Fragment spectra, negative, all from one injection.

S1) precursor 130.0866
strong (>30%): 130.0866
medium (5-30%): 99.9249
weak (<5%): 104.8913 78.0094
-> Ion formula probably C6H12NO2-. Eluted at 20 s. Energy setting: 57.

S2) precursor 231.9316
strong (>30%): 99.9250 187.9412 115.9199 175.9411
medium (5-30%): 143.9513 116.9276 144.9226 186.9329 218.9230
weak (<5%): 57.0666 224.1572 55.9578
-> Likely inorganic or metal-containing ion. Eluted at 21 s. Energy setting: 57.

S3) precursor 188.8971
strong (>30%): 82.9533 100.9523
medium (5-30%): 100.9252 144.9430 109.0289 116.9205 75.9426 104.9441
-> Likely inorganic or metal-containing ion. The spectrum may be mixed. Eluted at 21 s. Energy setting: 57.

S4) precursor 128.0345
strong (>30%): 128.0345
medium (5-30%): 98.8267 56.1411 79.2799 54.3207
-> The ion is C5H6NO3-. This scan alone may not settle the call. Eluted at 22 s. Energy setting: 57.

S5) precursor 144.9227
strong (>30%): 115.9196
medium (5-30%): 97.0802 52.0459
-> Likely inorganic or metal-containing ion. This scan alone may not settle the call. The spectrum may be mixed. Eluted at 23 s. Energy setting: 57.

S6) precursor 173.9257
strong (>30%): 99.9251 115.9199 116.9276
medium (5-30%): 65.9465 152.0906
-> Likely metal adduct ion. Eluted at 23 s. Energy setting: 57.

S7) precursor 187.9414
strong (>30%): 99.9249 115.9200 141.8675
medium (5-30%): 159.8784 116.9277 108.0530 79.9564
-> Likely inorganic or metal-containing ion. Eluted at 23 s. Energy setting: 57.

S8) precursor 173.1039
strong (>30%): 131.0818 [C5H11N2O2- (CH2N2 lost)]
medium (5-30%): 104.9948 128.8765 173.1034 [C6H13N4O2- precursor] 154.9474 132.9895 93.0335 144.1641 152.9955
-> [M-H]- of C6H14N4O2; best candidate, uncertain: Arginine, NC(N)=NCCCC(N)C(=O)O. Class: Carboxylic acids and derivatives. Eluted at 23 s. Energy setting: 57.
Ranked candidates for C6H14N4O2 [M-H]-: Arginine, NC(N)=NCCCC(N)C(=O)O, p=65% | none of these, p=35%

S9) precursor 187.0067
strong (>30%): 107.0494 [C7H7O- (SO3 lost)] 187.0064 [C7H7O4S- precursor]
medium (5-30%): 79.9565 116.9949
-> Tentatively p-Cresol sulfate, Cc1ccc(OS(=O)(=O)O)cc1 or a related isomer (C7H8O4S, [M-H]-). Class: Organic sulfuric acids and derivatives. This scan alone may not settle the call. Eluted at 23 s. Energy setting: 57.
Ranked candidates for C7H8O4S [M-H]-: p-Cresol sulfate, Cc1ccc(OS(=O)(=O)O)cc1, p=43% | (3-methylphenyl) hydrogen sulfate, Cc1cccc(OS(=O)(=O)O)c1, p=6% | o-cresol sulfate, Cc1ccccc1OS(=O)(=O)O, p=6% | none of these, p=45%

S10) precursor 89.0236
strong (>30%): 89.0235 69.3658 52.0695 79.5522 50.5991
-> The ion is C3H5O3-. This scan alone may not settle the call. Some main peaks are unassigned, so the spectrum may be mixed. Eluted at 23 s. Energy setting: 57.

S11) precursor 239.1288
strong (>30%): 195.1381 [C12H19O2- (CO2 lost)] 223.0276
medium (5-30%): 178.9921 95.0487 [C6H7O-] 143.9382
-> Ion formula probably C13H19O4-. Eluted at 24 s. Energy setting: 57.

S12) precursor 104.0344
strong (>30%): 74.0236 [C2H4NO2- (CH2O lost)] 104.0344 [C3H6NO3- precursor] 72.0082 [C2H2NO2- (CH4O lost)] 67.8988
-> Ion C3H6NO3-, likely [M-H]- of C3H7NO3; structure open. Eluted at 24 s. Energy setting: 57.
Ranked candidates for C3H7NO3 [M-H]-: SERINE, NC(CO)C(=O)O, p=16% | 2,3-dihydroxypropanamide, NC(=O)C(O)CO, p=3% | none of these, p=81%

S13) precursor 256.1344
strong (>30%): 256.1342 [C16H18NO2- precursor] 142.0654 [C10H8N-]
medium (5-30%): 108.0809 [C7H10N-] 115.0546 [C9H7-]
-> Ion C16H18NO2-, likely [M-H]- of C16H19NO2; structure open. Eluted at 24 s. Energy setting: 57.

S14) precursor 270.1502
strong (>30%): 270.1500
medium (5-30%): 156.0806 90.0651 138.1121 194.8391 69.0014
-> Ion formula probably C17H20NO2-. This scan alone may not settle the call. Eluted at 25 s. Energy setting: 57.

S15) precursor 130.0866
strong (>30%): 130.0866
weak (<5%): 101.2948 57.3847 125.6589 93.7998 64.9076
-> Ion formula probably C6H12NO2-. This scan alone may not settle the call. Eluted at 25 s. Energy setting: 57.

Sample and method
MS platform: Thermo Q Exactive HF hybrid Orbitrap
Study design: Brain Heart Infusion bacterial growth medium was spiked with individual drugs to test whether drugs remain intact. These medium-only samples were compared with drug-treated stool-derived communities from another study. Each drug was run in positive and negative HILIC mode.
Run type: medium control
Dose: 20 µM
Treatment: Carbinoxaminemaleate
Medium: Brain Heart Infusion
Material: bacterial growth medium
Title: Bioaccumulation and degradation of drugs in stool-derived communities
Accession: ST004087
